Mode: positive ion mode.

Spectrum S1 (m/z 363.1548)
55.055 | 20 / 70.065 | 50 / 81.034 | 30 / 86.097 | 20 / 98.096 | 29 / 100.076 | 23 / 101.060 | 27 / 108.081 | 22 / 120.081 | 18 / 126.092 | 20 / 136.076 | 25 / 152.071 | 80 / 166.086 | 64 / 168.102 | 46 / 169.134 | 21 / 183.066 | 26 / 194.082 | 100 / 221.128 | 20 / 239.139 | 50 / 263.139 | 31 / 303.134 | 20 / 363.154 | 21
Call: Ion formula probably C18H23N2O6+. A better scan would help confirm this. RT = 166 s.
Annotated peaks: 363.154 = C18H23N2O6+ precursor; 303.134 = C16H19N2O4+; 263.139 = C14H19N2O3+; 239.139 = C12H19N2O3+; 221.128 = C12H17N2O2+; 194.082 = C10H12NO3+; 183.066 = C9H11O4+; 169.134 = C9H17N2O+; 168.102 = C9H14NO2+; 166.086 = C9H12NO2+; 152.071 = C8H10NO2+; 136.076 = C8H10NO+; 126.092 = C7H12NO+; 120.081 = C8H10N+; 108.081 = C7H10N+; 101.060 = C5H9O2+; 100.076 = C5H10NO+; 98.096 = C6H12N+; 86.097 = C5H12N+; 81.034 = C5H5O+; 70.065 = C4H8N+; 55.055 = C4H7+

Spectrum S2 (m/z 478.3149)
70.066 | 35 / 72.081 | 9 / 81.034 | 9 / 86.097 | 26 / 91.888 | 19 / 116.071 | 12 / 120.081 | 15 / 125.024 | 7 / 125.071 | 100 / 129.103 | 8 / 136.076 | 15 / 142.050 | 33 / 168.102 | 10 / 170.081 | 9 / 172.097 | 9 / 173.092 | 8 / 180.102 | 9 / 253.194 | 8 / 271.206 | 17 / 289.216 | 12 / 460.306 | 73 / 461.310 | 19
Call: Precursor loses H2O to 460.306. Small ions: 173.092 C7H13N2O3+, 172.097 C8H14NO3+, 170.081 C8H12NO3+, 142.050 C6H8NO3+, 136.076 C8H10NO+, 129.103 C6H13N2O+, 125.071 C6H9N2O+, 125.024 C6H5O3+, 120.081 C8H10N+, 116.071 C5H10NO2+, 86.097 C5H12N+, 81.034 C5H5O+, 72.081 C4H10N+, 70.066 C4H8N+. Formula: undetermined. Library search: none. RT = 172 s

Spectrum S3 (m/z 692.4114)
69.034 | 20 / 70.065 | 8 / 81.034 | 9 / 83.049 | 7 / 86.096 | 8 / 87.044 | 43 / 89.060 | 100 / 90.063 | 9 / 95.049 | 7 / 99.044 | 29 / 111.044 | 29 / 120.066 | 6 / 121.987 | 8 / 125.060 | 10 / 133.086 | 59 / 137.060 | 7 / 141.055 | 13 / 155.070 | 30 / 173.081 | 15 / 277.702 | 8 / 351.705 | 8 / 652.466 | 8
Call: Small ions: 155.070 C8H11O3+, 141.055 C7H9O3+, 137.060 C8H9O2+, 133.086 C6H13O3+, 125.060 C7H9O2+, 120.066 C4H10NO3+, 111.044 C6H7O2+, 99.044 C5H7O2+, 95.049 C6H7O+, 89.060 C4H9O2+, 87.044 C4H7O2+, 86.096 C5H12N+, 83.049 C5H7O+, 81.034 C5H5O+, 70.065 C4H8N+, 69.034 C4H5O+. Candidate ion formulas, none certain: C36H58N3O10+ (score 0.32, explains 86%). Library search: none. RT = 172 s

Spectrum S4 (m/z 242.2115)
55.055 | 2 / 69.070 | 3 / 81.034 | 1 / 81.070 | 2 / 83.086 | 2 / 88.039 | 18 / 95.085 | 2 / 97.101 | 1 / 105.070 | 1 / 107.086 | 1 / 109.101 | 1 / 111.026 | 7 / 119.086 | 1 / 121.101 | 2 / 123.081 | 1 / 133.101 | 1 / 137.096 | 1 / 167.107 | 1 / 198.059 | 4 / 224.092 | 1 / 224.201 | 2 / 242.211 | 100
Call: C14H28NO2+; most likely C14H27NO2 as [M+H]+. No structure assigned. RT = 174 s.
Annotated peaks: 242.211 = C14H28NO2+ precursor; 224.201 = C14H26NO+; 133.101 = C10H13+; 123.081 = C8H11O+; 121.101 = C9H13+; 119.086 = C9H11+; 109.101 = C8H13+; 107.086 = C8H11+; 105.070 = C8H9+; 97.101 = C7H13+; 95.085 = C7H11+; 88.039 = C3H6NO2+; 83.086 = C6H11+; 81.070 = C6H9+; 81.034 = C5H5O+; 69.070 = C5H9+; 55.055 = C4H7+

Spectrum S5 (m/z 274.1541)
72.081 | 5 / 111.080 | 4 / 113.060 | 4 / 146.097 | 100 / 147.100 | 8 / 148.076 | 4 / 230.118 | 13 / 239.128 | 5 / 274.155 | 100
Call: Candidate ion formulas, none certain: C15H20N3O2+ (score 0.83, explains 85%). If right, neutral C15H19N3O2, [M+H]+. If C15H20N3O2+: fragment formulas: 230.118 C14H16NO2+, 148.076 C9H10NO+, 146.097 C10H12N+, 113.060 C6H9O2+, 111.080 C7H11O+, 72.081 C4H10N+. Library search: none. RT = 179 s

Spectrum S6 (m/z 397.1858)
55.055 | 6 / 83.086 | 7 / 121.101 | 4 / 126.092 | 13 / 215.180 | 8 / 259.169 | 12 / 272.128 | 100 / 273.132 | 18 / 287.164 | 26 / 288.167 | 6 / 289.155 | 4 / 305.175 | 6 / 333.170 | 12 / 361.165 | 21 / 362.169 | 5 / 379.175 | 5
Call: Composition C20H29O8+; not identified further. A better scan would help confirm this. Some main peaks are unassigned, so the spectrum may be mixed. RT = 182 s

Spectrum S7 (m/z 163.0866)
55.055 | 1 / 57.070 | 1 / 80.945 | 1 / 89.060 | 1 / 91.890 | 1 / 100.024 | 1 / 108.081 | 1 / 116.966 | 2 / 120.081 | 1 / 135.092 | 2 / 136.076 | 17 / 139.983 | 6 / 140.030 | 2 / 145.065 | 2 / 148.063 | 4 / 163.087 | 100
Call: C9H11N2O+; most likely C9H10N2O as [M+H]+. No structure assigned. RT = 187 s.
Annotated peaks: 163.087 = C9H11N2O+ precursor; 148.063 = C8H8N2O+•; 136.076 = C8H10NO+; 135.092 = C8H11N2+; 120.081 = C8H10N+; 108.081 = C7H10N+; 55.055 = C4H7+

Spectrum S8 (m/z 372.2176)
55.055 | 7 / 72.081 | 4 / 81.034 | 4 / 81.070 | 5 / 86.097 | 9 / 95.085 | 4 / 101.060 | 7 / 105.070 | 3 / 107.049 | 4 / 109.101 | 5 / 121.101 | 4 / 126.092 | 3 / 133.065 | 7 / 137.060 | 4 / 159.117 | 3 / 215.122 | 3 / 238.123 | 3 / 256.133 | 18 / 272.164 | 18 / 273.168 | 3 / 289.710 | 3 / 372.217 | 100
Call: Candidate ion formulas, none certain: C22H30NO4+ (score 0.67, explains 88%). If C22H30NO4+: peaks explained: 272.164 C17H22NO2+, 256.133 C16H18NO2+, 238.123 C16H16NO+, 159.117 C12H15+, 137.060 C8H9O2+, 133.065 C9H9O+, 126.092 C7H12NO+, 121.101 C9H13+, 109.101 C8H13+, 107.049 C7H7O+, 105.070 C8H9+, 101.060 C5H9O2+, 95.085 C7H11+, 86.097 C5H12N+, 81.070 C6H9+, 81.034 C5H5O+, 72.081 C4H10N+, 55.055 C4H7+. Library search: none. RT = 191 s

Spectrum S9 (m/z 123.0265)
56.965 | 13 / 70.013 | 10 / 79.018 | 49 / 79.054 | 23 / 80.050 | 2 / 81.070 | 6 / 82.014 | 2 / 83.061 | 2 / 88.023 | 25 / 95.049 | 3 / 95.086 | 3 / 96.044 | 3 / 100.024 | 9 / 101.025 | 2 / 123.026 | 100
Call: Formula: undetermined. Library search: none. RT = 202 s

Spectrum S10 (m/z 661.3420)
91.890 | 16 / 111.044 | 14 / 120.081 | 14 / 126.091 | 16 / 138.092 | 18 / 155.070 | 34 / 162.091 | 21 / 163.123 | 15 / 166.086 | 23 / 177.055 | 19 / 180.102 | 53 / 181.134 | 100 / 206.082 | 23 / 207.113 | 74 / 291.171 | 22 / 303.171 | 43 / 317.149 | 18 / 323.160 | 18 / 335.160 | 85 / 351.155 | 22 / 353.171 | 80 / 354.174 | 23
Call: Small ions: 163.123 C10H15N2+, 155.070 C8H11O3+, 138.092 C8H12NO+, 126.091 C7H12NO+, 120.081 C8H10N+, 111.044 C6H7O2+. Formula: undetermined. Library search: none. RT = 205 s

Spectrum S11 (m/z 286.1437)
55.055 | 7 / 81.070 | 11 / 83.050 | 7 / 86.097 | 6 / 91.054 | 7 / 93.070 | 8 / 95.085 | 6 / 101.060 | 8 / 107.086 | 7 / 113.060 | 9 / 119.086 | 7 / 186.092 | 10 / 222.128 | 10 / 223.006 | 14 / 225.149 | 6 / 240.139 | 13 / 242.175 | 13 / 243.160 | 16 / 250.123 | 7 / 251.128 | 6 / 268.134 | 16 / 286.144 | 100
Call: Ion formula probably C17H20NO3+. This ion alone may not settle the call. RT = 206 s.
Annotated peaks: 286.144 = C17H20NO3+ precursor; 268.134 = C17H18NO2+; 250.123 = C17H16NO+; 240.139 = C16H18NO+; 222.128 = C16H16N+; 186.092 = C12H12NO+; 119.086 = C9H11+; 113.060 = C6H9O2+; 107.086 = C8H11+; 101.060 = C5H9O2+; 95.085 = C7H11+; 93.070 = C7H9+; 91.054 = C7H7+; 86.097 = C5H12N+; 83.050 = C5H7O+; 81.070 = C6H9+; 55.055 = C4H7+

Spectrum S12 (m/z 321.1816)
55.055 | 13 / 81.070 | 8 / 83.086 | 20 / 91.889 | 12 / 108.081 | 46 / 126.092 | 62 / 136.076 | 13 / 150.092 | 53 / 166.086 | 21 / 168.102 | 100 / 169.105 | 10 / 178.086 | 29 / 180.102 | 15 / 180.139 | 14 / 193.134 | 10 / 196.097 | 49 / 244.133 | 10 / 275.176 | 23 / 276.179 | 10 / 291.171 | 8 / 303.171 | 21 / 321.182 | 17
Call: C17H25N2O4+; most likely C17H24N2O4 as [M+H]+. No structure assigned. RT = 207 s.
Annotated peaks: 321.182 = C17H25N2O4+ precursor; 303.171 = C17H23N2O3+; 291.171 = C16H23N2O3+; 275.176 = C16H23N2O2+; 244.133 = C15H18NO2+; 196.097 = C10H14NO3+; 193.134 = C11H17N2O+; 180.139 = C11H18NO+; 180.102 = C10H14NO2+; 178.086 = C10H12NO2+; 168.102 = C9H14NO2+; 166.086 = C9H12NO2+; 150.092 = C9H12NO+; 136.076 = C8H10NO+; 126.092 = C7H12NO+; 108.081 = C7H10N+; 83.086 = C6H11+; 81.070 = C6H9+; 55.055 = C4H7+

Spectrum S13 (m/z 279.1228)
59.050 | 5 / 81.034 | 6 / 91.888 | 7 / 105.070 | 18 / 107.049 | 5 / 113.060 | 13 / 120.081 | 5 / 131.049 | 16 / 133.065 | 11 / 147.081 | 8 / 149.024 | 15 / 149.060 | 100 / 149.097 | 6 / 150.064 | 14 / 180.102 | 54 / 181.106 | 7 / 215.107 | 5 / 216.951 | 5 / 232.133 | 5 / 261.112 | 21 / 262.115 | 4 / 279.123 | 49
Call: C15H19O5+; most likely C15H18O5 as [M+H]+. No structure assigned. RT = 209 s.
Annotated peaks: 279.123 = C15H19O5+ precursor; 261.112 = C15H17O4+; 215.107 = C14H15O2+; 149.097 = C10H13O+; 149.060 = C9H9O2+; 149.024 = C8H5O3+; 147.081 = C10H11O+; 133.065 = C9H9O+; 131.049 = C9H7O+; 113.060 = C6H9O2+; 107.049 = C7H7O+; 105.070 = C8H9+; 81.034 = C5H5O+; 59.050 = C3H7O+
Structure candidates for C15H18O5 [M+H]+, most likely first: CC(CC(=O)CC(C)c1ccc(C(=O)O)cc1)C(=O)O (in silico) (15%); something else (85%)

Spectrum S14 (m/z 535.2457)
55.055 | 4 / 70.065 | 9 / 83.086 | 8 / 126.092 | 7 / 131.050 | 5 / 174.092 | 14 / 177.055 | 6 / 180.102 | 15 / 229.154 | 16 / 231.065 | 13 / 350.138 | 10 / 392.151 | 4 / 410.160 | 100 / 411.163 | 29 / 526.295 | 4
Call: Small ions: 126.092 C7H12NO+, 83.086 C6H11+, 70.065 C4H8N+. Formula: undetermined. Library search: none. RT = 210 s

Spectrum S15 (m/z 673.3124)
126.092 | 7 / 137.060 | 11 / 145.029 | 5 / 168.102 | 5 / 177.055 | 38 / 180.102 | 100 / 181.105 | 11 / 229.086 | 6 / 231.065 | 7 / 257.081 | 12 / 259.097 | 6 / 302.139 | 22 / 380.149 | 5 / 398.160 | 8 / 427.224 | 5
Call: Small ions: 137.060 C8H9O2+, 126.092 C7H12NO+. Candidate ion formulas, none certain: C38H45N2O9+ (score 0.16, explains 92%). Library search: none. RT = 211 s

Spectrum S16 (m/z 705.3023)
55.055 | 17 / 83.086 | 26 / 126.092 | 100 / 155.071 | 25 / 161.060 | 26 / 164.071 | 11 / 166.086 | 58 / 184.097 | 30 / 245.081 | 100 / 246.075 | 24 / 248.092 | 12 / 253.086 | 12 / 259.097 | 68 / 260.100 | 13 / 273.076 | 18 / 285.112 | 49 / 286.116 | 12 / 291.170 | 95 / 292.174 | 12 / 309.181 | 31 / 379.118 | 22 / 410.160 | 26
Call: Candidate ion formulas, none certain: C39H49N2O6S2+ (score 0.60, explains 100%); C38H45N2O11+ (score 0.13, explains 96%). If right, neutral C39H48N2O6S2, [M+H]+. If C39H49N2O6S2+: main product ions: 379.118 C22H19O6+, 309.181 C16H25N2O4+, 291.170 C16H23N2O3+, 248.092 C13H14NO4+, 184.097 C9H14NO3+, 166.086 C9H12NO2+, 164.071 C9H10NO2+, 161.060 C10H9O2+, 155.071 C8H11O3+, 126.092 C7H12NO+, 83.086 C6H11+, 55.055 C4H7+. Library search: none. RT = 211 s

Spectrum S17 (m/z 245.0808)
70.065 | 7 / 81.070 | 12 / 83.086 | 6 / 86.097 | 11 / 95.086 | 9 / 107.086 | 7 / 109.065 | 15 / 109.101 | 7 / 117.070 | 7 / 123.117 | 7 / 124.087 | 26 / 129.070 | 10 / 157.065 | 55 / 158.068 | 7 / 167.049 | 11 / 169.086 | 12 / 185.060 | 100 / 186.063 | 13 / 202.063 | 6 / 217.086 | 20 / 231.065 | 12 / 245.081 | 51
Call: Precursor loses CO to 217.086, C2H4O2 to 185.060. Small ions: 129.070 C10H9+, 124.087 C6H10N3+, 117.070 C9H9+, 109.065 C7H9O+, 107.086 C8H11+, 86.097 C5H12N+, 81.070 C6H9+, 70.065 C4H8N+. Formula: undetermined. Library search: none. RT = 212 s

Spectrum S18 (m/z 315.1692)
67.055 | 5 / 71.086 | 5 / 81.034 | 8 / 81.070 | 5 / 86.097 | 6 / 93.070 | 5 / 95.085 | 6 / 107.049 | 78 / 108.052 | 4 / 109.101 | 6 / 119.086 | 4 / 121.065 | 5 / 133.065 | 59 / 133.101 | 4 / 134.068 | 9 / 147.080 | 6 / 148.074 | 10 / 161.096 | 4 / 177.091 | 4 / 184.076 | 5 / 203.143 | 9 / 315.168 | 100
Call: Ion formula probably C16H24N2NaO3+. This ion alone may not settle the call. RT = 214 s.
Annotated peaks: 315.168 = C16H24N2NaO3+ precursor; 203.143 = C14H19O+; 177.091 = C11H13O2+; 161.096 = C11H13O+; 148.074 = C7H11NNaO+; 147.080 = C10H11O+; 133.101 = C10H13+; 133.065 = C9H9O+; 121.065 = C8H9O+; 119.086 = C9H11+; 109.101 = C8H13+; 107.049 = C7H7O+; 95.085 = C7H11+; 93.070 = C7H9+; 86.097 = C5H12N+; 81.070 = C6H9+; 81.034 = C5H5O+; 71.086 = C5H11+; 67.055 = C5H7+

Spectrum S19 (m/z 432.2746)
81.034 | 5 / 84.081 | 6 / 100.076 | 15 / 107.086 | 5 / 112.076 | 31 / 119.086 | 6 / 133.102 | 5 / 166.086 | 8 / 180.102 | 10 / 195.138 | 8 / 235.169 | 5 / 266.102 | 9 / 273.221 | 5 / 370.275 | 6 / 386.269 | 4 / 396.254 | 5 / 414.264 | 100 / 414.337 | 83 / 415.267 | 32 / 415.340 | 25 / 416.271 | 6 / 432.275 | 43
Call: Precursor loses H2O to 414.264. Small ions: 119.086 C9H11+, 112.076 C6H10NO+, 100.076 C5H10NO+, 84.081 C5H10N+. Formula: undetermined. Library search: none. RT = 216 s

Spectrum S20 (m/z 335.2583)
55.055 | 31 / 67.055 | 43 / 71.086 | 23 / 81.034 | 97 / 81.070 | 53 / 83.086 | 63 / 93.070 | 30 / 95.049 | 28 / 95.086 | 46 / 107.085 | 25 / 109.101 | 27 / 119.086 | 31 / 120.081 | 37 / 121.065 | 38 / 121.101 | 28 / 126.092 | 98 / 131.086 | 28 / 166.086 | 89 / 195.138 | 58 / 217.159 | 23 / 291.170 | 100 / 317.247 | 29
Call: Precursor loses H2O to 317.247. Small ions: 131.086 C10H11+, 126.092 C7H12NO+, 121.101 C9H13+, 121.065 C8H9O+, 120.081 C8H10N+, 119.086 C9H11+, 109.101 C8H13+, 107.085 C8H11+, 95.086 C7H11+, 95.049 C6H7O+, 93.070 C7H9+, 83.086 C6H11+, 81.070 C6H9+, 81.034 C5H5O+, 71.086 C5H11+, 67.055 C5H7+, 55.055 C4H7+. Formula: undetermined. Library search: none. RT = 217 s

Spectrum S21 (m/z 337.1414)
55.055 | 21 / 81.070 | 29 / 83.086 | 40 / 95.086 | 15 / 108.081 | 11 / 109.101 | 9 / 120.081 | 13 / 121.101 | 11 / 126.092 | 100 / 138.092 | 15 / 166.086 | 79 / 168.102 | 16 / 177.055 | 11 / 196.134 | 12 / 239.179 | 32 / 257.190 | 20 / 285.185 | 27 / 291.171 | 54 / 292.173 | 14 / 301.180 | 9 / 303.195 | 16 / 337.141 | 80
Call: Small ions: 138.092 C8H12NO+, 126.092 C7H12NO+, 121.101 C9H13+, 120.081 C8H10N+, 109.101 C8H13+, 108.081 C7H10N+, 95.086 C7H11+, 83.086 C6H11+, 81.070 C6H9+, 55.055 C4H7+. Formula: undetermined. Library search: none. RT = 218 s

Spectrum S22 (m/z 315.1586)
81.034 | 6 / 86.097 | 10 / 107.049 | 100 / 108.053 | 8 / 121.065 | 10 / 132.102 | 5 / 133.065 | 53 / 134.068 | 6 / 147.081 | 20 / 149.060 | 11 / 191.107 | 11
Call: [M+H]+ of C19H22O4; best candidate, uncertain: Platyphyllonol, O=C(CCc1ccc(O)cc1)CC(O)CCc1ccc(O)cc1. RT = 219 s.
Annotated peaks: 191.107 = C12H15O2+; 149.060 = C9H9O2+; 147.081 = C10H11O+; 133.065 = C9H9O+; 121.065 = C8H9O+; 107.049 = C7H7O+; 81.034 = C5H5O+
Structure candidates for C19H22O4 [M+H]+, most likely first: Platyphyllonol, O=C(CCc1ccc(O)cc1)CC(O)CCc1ccc(O)cc1 (51%); something else (49%)
